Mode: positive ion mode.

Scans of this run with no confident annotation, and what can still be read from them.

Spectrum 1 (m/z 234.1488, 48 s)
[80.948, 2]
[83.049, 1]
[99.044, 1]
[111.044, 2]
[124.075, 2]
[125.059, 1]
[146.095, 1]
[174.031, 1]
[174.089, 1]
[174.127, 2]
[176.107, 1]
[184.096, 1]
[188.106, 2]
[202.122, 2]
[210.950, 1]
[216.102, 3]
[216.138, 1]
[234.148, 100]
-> Low-mass fragments fit 174.127 C12H16N+, 125.059 C7H9O2+, 124.075 C7H10NO+, 111.044 C6H7O2+, 99.044 C5H7O2+, 83.049 C5H7O+.

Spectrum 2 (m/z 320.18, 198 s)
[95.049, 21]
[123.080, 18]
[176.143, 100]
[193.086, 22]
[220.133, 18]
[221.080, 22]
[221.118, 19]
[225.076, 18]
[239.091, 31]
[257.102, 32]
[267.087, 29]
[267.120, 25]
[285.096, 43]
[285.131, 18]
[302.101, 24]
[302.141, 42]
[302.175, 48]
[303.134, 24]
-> Low-mass fragments fit 123.080 C8H11O+, 95.049 C6H7O+.

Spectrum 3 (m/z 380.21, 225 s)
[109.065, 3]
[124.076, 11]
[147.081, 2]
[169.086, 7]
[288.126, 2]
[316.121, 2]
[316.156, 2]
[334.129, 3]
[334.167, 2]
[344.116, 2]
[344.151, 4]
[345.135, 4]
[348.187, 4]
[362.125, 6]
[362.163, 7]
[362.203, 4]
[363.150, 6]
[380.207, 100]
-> Low-mass fragments fit 169.086 C9H13O3+, 124.076 C7H10NO+, 109.065 C7H9O+.

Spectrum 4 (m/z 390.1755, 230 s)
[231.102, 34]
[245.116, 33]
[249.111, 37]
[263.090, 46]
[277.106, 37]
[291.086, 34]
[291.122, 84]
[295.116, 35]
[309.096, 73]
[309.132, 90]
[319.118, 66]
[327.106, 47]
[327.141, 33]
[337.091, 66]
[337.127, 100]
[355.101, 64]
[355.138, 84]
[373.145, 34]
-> No confident match or formula.

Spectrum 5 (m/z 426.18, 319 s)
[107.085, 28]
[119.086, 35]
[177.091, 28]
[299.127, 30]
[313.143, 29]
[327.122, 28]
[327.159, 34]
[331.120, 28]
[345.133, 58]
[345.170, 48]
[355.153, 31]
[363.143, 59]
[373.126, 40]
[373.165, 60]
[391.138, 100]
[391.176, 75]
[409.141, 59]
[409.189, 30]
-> Low-mass fragments fit 119.086 C9H11+, 107.085 C8H11+.

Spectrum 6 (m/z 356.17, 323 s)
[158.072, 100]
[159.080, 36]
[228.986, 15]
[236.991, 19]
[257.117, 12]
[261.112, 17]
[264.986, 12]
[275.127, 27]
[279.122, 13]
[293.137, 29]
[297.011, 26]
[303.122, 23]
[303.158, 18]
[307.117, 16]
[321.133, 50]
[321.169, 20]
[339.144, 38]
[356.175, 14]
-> Not annotated.

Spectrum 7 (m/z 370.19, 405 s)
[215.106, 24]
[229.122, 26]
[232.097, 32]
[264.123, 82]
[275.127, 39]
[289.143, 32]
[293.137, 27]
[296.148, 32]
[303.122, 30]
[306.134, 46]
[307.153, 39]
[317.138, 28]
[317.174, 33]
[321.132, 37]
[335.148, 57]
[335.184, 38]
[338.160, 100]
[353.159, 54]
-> Probably not a sample metabolite as such: calcium adduct ion, CaC17H32NO5+. Estimated probability 0.50.

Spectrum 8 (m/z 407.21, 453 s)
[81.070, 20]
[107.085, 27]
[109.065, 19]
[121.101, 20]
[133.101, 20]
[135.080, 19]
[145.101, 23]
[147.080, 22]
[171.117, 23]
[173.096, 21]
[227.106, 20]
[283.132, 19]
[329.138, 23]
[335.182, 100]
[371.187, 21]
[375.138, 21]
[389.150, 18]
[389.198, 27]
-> Low-mass fragments fit 171.117 C13H15+, 135.080 C9H11O+, 121.101 C9H13+, 109.065 C7H9O+, 107.085 C8H11+, 81.070 C6H9+.

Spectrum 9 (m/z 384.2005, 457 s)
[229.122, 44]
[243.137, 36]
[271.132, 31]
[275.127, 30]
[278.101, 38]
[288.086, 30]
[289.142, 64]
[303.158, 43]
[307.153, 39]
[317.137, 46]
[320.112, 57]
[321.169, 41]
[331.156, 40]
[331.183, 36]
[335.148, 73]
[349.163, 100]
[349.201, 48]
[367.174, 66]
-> Not annotated.

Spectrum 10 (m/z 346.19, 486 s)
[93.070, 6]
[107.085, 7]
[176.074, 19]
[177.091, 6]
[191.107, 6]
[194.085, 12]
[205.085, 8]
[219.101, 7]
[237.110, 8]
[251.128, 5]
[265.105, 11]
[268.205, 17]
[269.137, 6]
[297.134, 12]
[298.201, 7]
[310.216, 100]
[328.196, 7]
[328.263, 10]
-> Probably not a sample metabolite as such: calcium adduct ion, CaC15H32NO5+. Estimated probability 0.51.

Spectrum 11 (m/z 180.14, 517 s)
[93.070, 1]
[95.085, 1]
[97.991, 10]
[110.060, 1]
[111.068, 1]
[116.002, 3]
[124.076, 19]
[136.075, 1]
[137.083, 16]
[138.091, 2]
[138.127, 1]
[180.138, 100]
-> Low-mass fragments fit 138.091 C8H12NO+, 124.076 C7H10NO+, 110.060 C6H8NO+.

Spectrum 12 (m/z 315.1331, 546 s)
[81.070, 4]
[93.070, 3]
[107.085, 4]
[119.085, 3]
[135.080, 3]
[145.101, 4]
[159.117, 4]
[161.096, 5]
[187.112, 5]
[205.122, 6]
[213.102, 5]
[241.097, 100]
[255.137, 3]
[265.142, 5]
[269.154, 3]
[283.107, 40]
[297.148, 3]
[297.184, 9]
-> Not annotated.

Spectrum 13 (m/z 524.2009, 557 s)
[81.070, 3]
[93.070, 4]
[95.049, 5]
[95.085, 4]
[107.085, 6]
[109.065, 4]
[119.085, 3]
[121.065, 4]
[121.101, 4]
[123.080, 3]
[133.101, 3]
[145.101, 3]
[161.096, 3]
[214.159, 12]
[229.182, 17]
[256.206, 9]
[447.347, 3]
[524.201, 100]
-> Low-mass fragments fit 123.080 C8H11O+, 121.101 C9H13+, 121.065 C8H9O+, 119.085 C9H11+, 109.065 C7H9O+, 107.085 C8H11+, 95.085 C7H11+, 95.049 C6H7O+, 93.070 C7H9+, 81.070 C6H9+.

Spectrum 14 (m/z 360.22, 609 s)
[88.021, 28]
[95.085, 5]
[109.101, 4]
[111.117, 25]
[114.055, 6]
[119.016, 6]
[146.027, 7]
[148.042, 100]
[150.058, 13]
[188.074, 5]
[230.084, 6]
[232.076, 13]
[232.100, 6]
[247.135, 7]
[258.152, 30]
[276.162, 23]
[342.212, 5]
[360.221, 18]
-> Low-mass fragments fit 114.055 C5H8NO2+, 111.117 C8H15+.

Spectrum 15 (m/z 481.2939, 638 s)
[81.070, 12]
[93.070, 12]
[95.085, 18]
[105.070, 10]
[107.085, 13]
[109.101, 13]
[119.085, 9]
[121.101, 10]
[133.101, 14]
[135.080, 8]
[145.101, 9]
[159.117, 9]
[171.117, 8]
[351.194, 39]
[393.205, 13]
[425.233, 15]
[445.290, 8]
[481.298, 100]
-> Low-mass fragments fit 171.117 C13H15+, 159.117 C12H15+, 135.080 C9H11O+, 121.101 C9H13+, 119.085 C9H11+, 109.101 C8H13+, 107.085 C8H11+, 105.070 C8H9+, 95.085 C7H11+, 93.070 C7H9+, 81.070 C6H9+.

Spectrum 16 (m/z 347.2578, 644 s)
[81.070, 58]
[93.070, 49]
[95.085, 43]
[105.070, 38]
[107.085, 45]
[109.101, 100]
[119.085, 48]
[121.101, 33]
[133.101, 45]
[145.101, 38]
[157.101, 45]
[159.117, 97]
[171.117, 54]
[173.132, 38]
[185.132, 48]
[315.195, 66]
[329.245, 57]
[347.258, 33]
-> Low-mass fragments fit 173.132 C13H17+, 171.117 C13H15+, 159.117 C12H15+, 157.101 C12H13+, 121.101 C9H13+, 119.085 C9H11+, 109.101 C8H13+, 107.085 C8H11+, 105.070 C8H9+, 95.085 C7H11+, 93.070 C7H9+, 81.070 C6H9+.

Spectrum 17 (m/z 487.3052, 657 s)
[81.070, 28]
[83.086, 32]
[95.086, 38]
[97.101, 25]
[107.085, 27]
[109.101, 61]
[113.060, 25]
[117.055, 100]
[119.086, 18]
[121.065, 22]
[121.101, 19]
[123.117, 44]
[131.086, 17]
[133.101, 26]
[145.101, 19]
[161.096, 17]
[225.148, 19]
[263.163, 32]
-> Low-mass fragments fit 131.086 C10H11+, 123.117 C9H15+, 121.101 C9H13+, 121.065 C8H9O+, 119.086 C9H11+, 117.055 C5H9O3+, 113.060 C6H9O2+, 109.101 C8H13+, 107.085 C8H11+, 97.101 C7H13+, 95.086 C7H11+, 83.086 C6H11+, 81.070 C6H9+.

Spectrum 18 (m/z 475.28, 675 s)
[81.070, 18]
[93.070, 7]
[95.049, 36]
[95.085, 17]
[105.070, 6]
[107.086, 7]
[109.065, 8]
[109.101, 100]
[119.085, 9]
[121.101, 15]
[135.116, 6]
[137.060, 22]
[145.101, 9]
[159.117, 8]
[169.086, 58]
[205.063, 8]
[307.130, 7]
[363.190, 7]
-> Low-mass fragments fit 169.086 C9H13O3+, 159.117 C12H15+, 137.060 C8H9O2+, 135.116 C10H15+, 121.101 C9H13+, 119.085 C9H11+, 109.101 C8H13+, 109.065 C7H9O+, 107.086 C8H11+, 105.070 C8H9+, 95.085 C7H11+, 95.049 C6H7O+, 93.070 C7H9+, 81.070 C6H9+.

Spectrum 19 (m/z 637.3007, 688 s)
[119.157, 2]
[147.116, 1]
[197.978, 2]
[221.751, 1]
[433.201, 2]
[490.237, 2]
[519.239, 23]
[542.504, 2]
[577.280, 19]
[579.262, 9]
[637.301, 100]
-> Low-mass fragments fit 147.116 C11H15+.

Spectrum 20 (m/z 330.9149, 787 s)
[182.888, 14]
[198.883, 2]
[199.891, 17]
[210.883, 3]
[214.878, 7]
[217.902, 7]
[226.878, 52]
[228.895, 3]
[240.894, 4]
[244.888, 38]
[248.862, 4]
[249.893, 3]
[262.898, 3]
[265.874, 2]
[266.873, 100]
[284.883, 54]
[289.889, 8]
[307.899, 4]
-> Reads as inorganic or metal-containing ion. Estimated probability 0.80.
